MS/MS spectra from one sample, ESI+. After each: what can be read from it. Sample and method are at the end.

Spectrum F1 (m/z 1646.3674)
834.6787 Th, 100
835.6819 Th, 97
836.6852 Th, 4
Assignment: Ion formula probably C96H186N2NaO16+. Another ion of the same compound would help confirm this. Much of the strong signal is not assigned to this ion. It comes off at 8.7 min. Energy setting: 21.

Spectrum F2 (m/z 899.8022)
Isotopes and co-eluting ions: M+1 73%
794.6864 Th, 100
264.2685 Th, 98 "C18H34N+"
812.6971 Th, 82 "C48H94NO8+ (loss of C5H13N)"
632.6331 Th, 46 "C42H82NO2+"
899.8002 Th, 25 "C53H107N2O8+ precursor"
614.6245 Th, 21
715.6594 Th, 8
714.6470 Th, 7
282.2791 Th, 7 "C18H36NO+"
795.6908 Th, 7
650.6443 Th, 7 "C42H84NO3+"
252.2688 Th, 6 "C17H34N+"
813.6978 Th, 5
633.6376 Th, 5
616.6392 Th, 4
602.6229 Th, 3
624.9994 Th, 2
300.7293 Th, 2
Assignment: Ion formula probably C53H107N2O8+. It comes off at 8.6 min. Energy setting: 21.

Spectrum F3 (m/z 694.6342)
102.1276 Th, 100 "C6H16N+"
593.5974 Th, 18
74.0964 Th, 11 "C4H12N+"
327.3369 Th, 6
309.3257 Th, 4
310.3104 Th, 3
Assignment: Ion formula probably C43H84NO5+. The spectrum may be mixed. It comes off at 8.7 min. Energy setting: 21.

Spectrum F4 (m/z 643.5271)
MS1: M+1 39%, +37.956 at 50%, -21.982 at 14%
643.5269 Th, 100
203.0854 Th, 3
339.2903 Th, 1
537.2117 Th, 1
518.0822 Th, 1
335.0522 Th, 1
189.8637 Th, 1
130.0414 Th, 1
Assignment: Composition C39H72NaO5+; not identified further. Another ion of the same compound would help confirm this. It comes off at 8.7 min. Energy setting: 21.

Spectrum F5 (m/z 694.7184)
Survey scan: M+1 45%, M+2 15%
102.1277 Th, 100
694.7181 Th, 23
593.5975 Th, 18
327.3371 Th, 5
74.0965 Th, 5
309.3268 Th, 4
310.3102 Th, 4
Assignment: Ranked ion formulas (unconfirmed): C44H92N3O2+ (score 0.89, explains 96%). If C44H92N3O2+: fragments: 593.5975 C38H77N2O2+, 327.3371 C20H43N2O+, 102.1277 C6H16N+, 74.0965 C4H12N+. It comes off at 8.7 min. Energy setting: 21.

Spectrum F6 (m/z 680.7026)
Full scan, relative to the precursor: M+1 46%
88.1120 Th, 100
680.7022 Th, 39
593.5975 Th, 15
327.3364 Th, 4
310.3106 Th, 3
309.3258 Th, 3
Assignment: Ranked ion formulas (unconfirmed): C43H90N3O2+ (score 0.66, explains 95%). If C43H90N3O2+: assigned ions: 593.5975 C38H77N2O2+, 88.1120 C5H14N+. It comes off at 8.7 min. Energy setting: 21.

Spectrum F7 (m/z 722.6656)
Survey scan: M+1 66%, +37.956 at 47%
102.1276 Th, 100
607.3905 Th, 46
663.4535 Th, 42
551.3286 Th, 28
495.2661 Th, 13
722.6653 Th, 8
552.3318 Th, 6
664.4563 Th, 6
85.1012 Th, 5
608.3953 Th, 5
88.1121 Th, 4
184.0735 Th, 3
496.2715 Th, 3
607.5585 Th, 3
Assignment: No confident match or formula. It comes off at 8.6 min. Energy setting: 21.

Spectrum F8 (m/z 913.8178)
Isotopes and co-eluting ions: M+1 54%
794.6866 Th, 100
264.2685 Th, 88 "C18H34N+"
812.6971 Th, 83 "C48H94NO8+"
632.6334 Th, 59 "C42H82NO2+"
102.1277 Th, 37 "C6H16N+"
614.6227 Th, 23
913.8207 Th, 13 "C54H109N2O8+ precursor"
282.2791 Th, 9 "C18H36NO+"
650.6447 Th, 9 "C42H84NO3+"
795.6868 Th, 7
252.2692 Th, 7 "C17H34N+"
616.6395 Th, 6 "C42H82NO+"
813.7010 Th, 5
633.6373 Th, 4
602.6216 Th, 4
265.2717 Th, 4
368.3889 Th, 3
615.6271 Th, 2
Assignment: Ion formula probably C54H109N2O8+. It comes off at 8.6 min. Energy setting: 21.

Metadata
Source: Homo sapiens; human cytomegalovirus
Instrument: Thermo Orbitrap Exploris 240
Preparation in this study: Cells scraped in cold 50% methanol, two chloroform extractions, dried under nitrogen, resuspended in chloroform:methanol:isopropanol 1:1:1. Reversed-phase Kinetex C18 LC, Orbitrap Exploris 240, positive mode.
Sample metadata: method: positive mode, reversed phase C18; strain: primary human foreskin fibroblasts (HFF); treatment: HCMV infection with vehicle (water); time: 72 hours post infection; material: cultured primary fibroblast cells
Dataset: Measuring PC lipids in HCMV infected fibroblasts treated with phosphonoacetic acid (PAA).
